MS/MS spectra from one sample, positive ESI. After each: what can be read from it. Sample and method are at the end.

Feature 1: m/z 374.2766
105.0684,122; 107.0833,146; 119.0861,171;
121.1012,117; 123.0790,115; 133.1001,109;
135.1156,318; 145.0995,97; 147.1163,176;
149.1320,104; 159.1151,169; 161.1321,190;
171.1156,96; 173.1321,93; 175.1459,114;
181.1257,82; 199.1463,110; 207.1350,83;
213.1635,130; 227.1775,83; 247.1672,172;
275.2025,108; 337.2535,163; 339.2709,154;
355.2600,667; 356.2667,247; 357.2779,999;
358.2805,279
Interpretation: Neutral losses: H2O to 356.2667. Fragments with one fitting formula: 173.1321 C13H17+, 161.1321 C12H17+, 149.1320 C11H17+, 147.1163 C11H15+, 133.1001 C10H13+, 121.1012 C9H13+, 119.0861 C9H11+. No formula scored well. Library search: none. Retention 335 s.

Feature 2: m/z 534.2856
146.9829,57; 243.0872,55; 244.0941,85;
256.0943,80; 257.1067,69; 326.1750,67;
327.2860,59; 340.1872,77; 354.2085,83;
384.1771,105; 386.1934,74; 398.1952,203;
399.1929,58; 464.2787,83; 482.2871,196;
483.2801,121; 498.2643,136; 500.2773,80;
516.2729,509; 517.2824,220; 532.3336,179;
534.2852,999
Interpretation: Neutral losses: H2O to 516.2729, 2 H2O to 498.2643. No formula scored well. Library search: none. Retention 439 s.

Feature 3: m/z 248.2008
103.0529,104; 105.0693,997 [C8H9+ loss of C8H17NO]; 106.0719,114;
122.0963,387 [C8H12N+ loss of C8H14O]; 123.1000,40; 127.1115,52 [C8H15O+ loss of C8H11N];
144.1363,80; 248.2005,999 [C16H26NO+ (precursor)]
Interpretation: Tentatively N-(2-phenylethyl)octanamide, CCCCCCCC(=O)NCCc1ccccc1 (C16H25NO, [M+H]+). Class: Fatty Acyls. Retention 379 s.
Candidates for C16H25NO [M+H]+, with the chance of each: N-(2-phenylethyl)octanamide, CCCCCCCC(=O)NCCc1ccccc1 57%; other 43%

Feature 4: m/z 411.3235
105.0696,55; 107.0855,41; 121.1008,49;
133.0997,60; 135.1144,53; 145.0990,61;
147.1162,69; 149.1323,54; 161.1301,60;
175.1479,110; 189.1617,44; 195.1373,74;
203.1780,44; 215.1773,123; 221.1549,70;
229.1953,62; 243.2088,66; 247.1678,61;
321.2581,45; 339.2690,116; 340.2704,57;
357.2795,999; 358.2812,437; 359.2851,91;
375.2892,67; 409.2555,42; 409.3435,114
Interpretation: Fragments with one fitting formula: 149.1323 C11H17+, 147.1162 C11H15+, 105.0696 C8H9+. No formula scored well. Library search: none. Retention 362 s.

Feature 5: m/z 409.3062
121.1002,42 [C9H13+]; 129.0653,452 [C5H9N2O2+]; 130.0497,999 [C5H8NO3+];
147.0759,569 [C5H11N2O3+]; 245.2249,79 [C18H29+ loss of C5H12N2O4]; 263.2361,290 [C18H31O+ loss of C5H10N2O3];
264.2385,67; 391.2952,72 [C23H39N2O3+ loss of H2O]; 392.2812,135 [C23H38NO4+ loss of NH3];
393.2846,45; 409.3049,319 [C23H41N2O4+ (precursor)]
Interpretation: Tentatively the lipid FA 18:2 amide of glutamine (C23H40N2O4, [M+H]+). Retention 436 s.

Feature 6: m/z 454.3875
135.1122,80; 143.0862,80 [C11H11+]; 145.1013,91 [C11H13+];
147.1140,81; 149.1283,61; 157.1000,111 [C12H13+];
159.1157,176 [C12H15+]; 185.1301,75; 201.1637,117 [C15H21+];
211.1457,61; 213.1643,202 [C16H21+]; 215.1760,77;
253.1932,108; 254.0544,61; 255.2083,91;
271.2023,78; 283.2415,111; 296.2473,61;
297.2574,58; 365.3207,999 [C27H41+ loss of H11NO4]; 366.3220,341;
367.3253,70; 383.3305,960 [C27H43O+ loss of H9NO3]; 384.3351,358;
401.3410,164 [C27H45O2+ loss of 2 H2O + NH3]; 402.3401,59; 403.3523,61;
454.3861,219 [C27H52NO4+ (precursor)]
Interpretation: [M+NH4]+ of C27H48O4; probably 5beta-cholestane-3alpha,7alpha,12alpha,26-tetrol, CC(CO)CCCC(C)C1CCC2C3C(O)CC4CC(O)CCC4(C)C3CC(O)C12C or a near isomer. Retention 367 s.
Candidates for C27H48O4 [M+NH4]+, with the chance of each: Cholestane-3,7,12,25-tetrol, CC(CCCC(C)(C)O)C1CCC2C3C(O)CC4CC(O)CCC4(C)C3CC(O)C12C 11%; 5beta-cholestane-3alpha,7alpha,12alpha,26-tetrol, CC(CO)CCCC(C)C1CCC2C3C(O)CC4CC(O)CCC4(C)C3CC(O)C12C 8%; 5beta-cholestane-3alpha,7alpha,12alpha,24-tetrol, CC(C)C(O)CCC(C)C1CCC2C3C(O)CC4CC(O)CCC4(C)C3CC(O)C12C 5%; 5beta-Cholestane-3alpha,7alpha,12alpha,23-tetrol, CC(C)CC(O)CC(C)C1CCC2C3C(O)CC4CC(O)CCC4(C)C3CC(O)C12C 3%; other 73%

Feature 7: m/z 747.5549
121.1021,70; 135.1142,50; 147.1137,51;
149.1315,62 [C11H17+]; 155.1046,77; 161.1333,50;
175.1445,48; 195.1329,55; 207.1333,45;
211.1536,50; 212.1476,60; 215.1771,100;
243.2130,57; 249.1859,52 [C16H25O2+]; 261.1875,47;
300.1385,55; 321.2568,65 [C24H33+]; 337.2506,123 [C24H33O+];
339.2701,67; 355.2581,108; 356.2645,47;
357.2773,999 [C24H37O2+]; 358.2802,205; 359.2859,62;
373.2713,244 [C24H37O3+]; 375.2844,79; 391.2806,360;
392.2879,72
Interpretation: Tentative composition C48H75O6+. This ion alone may not settle the call. Retention 335 s.

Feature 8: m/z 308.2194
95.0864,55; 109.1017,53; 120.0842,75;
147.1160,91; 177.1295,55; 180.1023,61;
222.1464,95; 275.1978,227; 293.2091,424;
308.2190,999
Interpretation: Ion C16H31NNaO3+, likely [M+Na]+ of C16H31NO3; structure open. Retention 394 s.

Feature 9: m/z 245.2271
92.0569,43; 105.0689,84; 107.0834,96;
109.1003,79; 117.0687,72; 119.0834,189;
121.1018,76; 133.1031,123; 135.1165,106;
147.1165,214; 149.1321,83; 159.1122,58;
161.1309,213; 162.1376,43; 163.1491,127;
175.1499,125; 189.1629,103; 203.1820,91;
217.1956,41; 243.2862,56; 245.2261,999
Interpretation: The ion is C18H29+. This scan alone may not settle the call. Retention 448 s.

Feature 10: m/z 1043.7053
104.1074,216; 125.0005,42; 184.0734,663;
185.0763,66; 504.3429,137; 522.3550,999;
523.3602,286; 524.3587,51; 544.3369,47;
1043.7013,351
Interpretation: The ion is C52H105N2O14P2+. Retention 432 s.

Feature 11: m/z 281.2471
95.0854,155 [C7H11+ loss of C11H22O2]; 97.1023,161; 107.0848,167 [C8H11+ loss of C10H22O2];
109.1021,223; 119.0852,206 [C9H11+ loss of C9H22O2]; 121.1011,158 [C9H13+ loss of C9H20O2];
133.1012,285 [C10H13+ loss of C8H20O2]; 137.0978,146; 137.1316,127 [C10H17+ loss of C8H16O2];
147.1166,286 [C11H15+ loss of C7H18O2]; 149.1333,173; 151.1127,198;
153.1271,160 [C10H17O+ loss of C8H16O]; 161.1328,163; 163.1468,228;
165.1282,215; 167.1429,230 [C11H19O+ loss of C7H14O]; 175.1469,162;
179.1414,195; 179.1772,194; 189.1627,249;
193.1580,136 [C13H21O+ loss of C5H12O]; 203.1800,143 [C15H23+ loss of C3H10O2]; 207.1738,162 [C14H23O+ loss of C4H10O];
221.2239,135; 245.2267,722 [C18H29+ loss of 2 H2O]; 246.2289,239;
263.2368,999 [C18H31O+ loss of H2O]
Interpretation: The ion is C18H33O2+. This scan alone may not settle the call. Retention 455 s.

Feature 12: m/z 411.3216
101.0705,50 [C4H9N2O+]; 121.0986,89; 129.0640,265;
130.0490,999 [C5H8NO3+]; 133.0840,64; 147.0757,567 [C5H11N2O3+];
265.2501,161; 271.1536,55; 282.2798,91 [C18H36NO+ loss of C5H7NO3];
393.3093,118 [C23H41N2O3+ loss of H2O]; 394.2939,90 [C23H40NO4+ loss of NH3]; 397.2957,53;
411.3197,329 [C23H43N2O4+ (precursor)]
Interpretation: Tentatively the lipid FA 18:1 amide of glutamine (C23H42N2O4, [M+H]+). Retention 477 s.

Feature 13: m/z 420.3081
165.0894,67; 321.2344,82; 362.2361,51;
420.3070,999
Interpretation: The ion is C23H43NNaO4+. This ion alone may not settle the call. Retention 437 s.

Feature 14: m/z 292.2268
91.0550,52 [C7H7+ benzyl/tropylium]; 103.0534,73 [C8H7+ loss of C10H23NO2]; 121.0646,669 [C8H9O+ (*CCc1ccc(O)cc1)];
122.0685,62; 138.0913,376 [C8H12NO+ (*NCCc1ccc(O)cc1)]; 139.0935,82;
155.1404,70; 172.1690,49 [C10H22NO+ (*NC(=O)CCCCCCCCC)]; 292.2267,999 [C18H30NO2+ (precursor)]
Interpretation: [M+H]+ of C18H29NO2, probably N-[2-(4-hydroxyphenyl)ethyl]decanamide, CCCCCCCCCC(=O)NCCc1ccc(O)cc1. Class: Phenols. Retention 371 s.
Candidates for C18H29NO2 [M+H]+, with the chance of each: N-[2-(4-hydroxyphenyl)ethyl]decanamide, CCCCCCCCCC(=O)NCCc1ccc(O)cc1 79%; other 21%

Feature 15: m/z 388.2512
95.0836,47; 108.0117,53 [C2H6NO2S+]; 109.1016,95 [C8H13+];
123.1164,69 [C9H15+]; 126.0217,999 [C2H8NO3S+]; 128.0186,77;
137.1315,64 [C10H17+]; 149.1274,81; 161.1286,93;
175.1508,41 [C10H23S+]; 245.2270,105 [C18H29+ loss of C2H9NO4S]; 263.2362,162 [C18H31O+ loss of C2H7NO3S];
386.3257,160; 388.2516,449 [C20H38NO4S+ (precursor)]
Interpretation: Ion C20H38NO4S+, likely [M+H]+ of C20H37NO4S; structure open. Class: Fatty Acyls. Retention 405 s.

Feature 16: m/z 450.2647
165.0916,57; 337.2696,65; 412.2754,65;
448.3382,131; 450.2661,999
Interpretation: The ion is C23H41NNaO4S+. This ion alone may not settle the call. Retention 441 s.

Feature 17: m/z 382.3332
93.0704,43 [C7H9+]; 95.0868,90; 107.0864,40;
109.1017,42 [C8H13+]; 118.0857,999 [C5H12NO2+]; 119.0892,87;
120.0872,66; 121.0999,132; 135.1176,70 [C10H15+];
171.1138,128; 173.1327,61 [C13H17+]; 265.2492,212;
336.3247,341 [C22H42NO+ loss of CH2O2]; 337.3234,72; 364.3203,70 [C23H42NO2+ loss of H2O];
365.3287,54; 382.3294,684 [C23H44NO3+ (precursor)]
Interpretation: Tentatively the lipid FA 18:1 amide of norvaline (C23H43NO3, [M+H]+). Retention 474 s.

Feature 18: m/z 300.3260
263.2377,59; 282.3156,999 [C19H40N+ loss of H2O]; 283.3189,213;
284.3266,47; 298.3483,59; 300.3251,506 [C19H42NO+ (precursor)]
Interpretation: Tentative composition C19H42NO+. This scan alone may not settle the call. Retention 447 s.
Candidates for C19H41NO [M+H]+, with the chance of each: 18-(methylamino)octadecan-7-ol, CCCCCCC(O)CCCCCCCCCCCNC 16%; other 84%

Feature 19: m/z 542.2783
107.0877,51; 135.0797,58 [C9H11O+]; 135.1136,54;
149.1313,64 [C11H17+]; 151.0754,963 [C9H11O2+]; 152.0769,133;
166.0875,122; 175.1116,57 [C12H15O+]; 177.0910,66 [C11H13O2+];
184.0725,62; 189.1310,70 [C10H21OS+]; 191.1053,132 [C12H15O2+];
231.0304,142 [C9H11O5S+]; 312.2531,43 [C18H34NO3+]; 321.2213,59;
324.2548,144; 369.2791,53 [C25H37O2+ loss of C2H7NO6S]; 387.2849,211;
388.2884,71; 393.1593,47; 444.3080,207;
445.3120,115; 462.3209,999 [C27H44NO5+ loss of SO3]; 463.3253,198;
464.3260,170; 499.2513,43; 540.3673,53;
542.2738,52 [C27H44NO8S+ (precursor)]
Interpretation: Tentative composition C27H44NO8S+. Retention 351 s.

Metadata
Organism or sample type: Homo sapiens
MS platform: maXis
Study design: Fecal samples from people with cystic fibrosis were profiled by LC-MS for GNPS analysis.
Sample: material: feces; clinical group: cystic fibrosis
Dataset: CF Fecal study
Tags: cystic fibrosis, fecal
Accession: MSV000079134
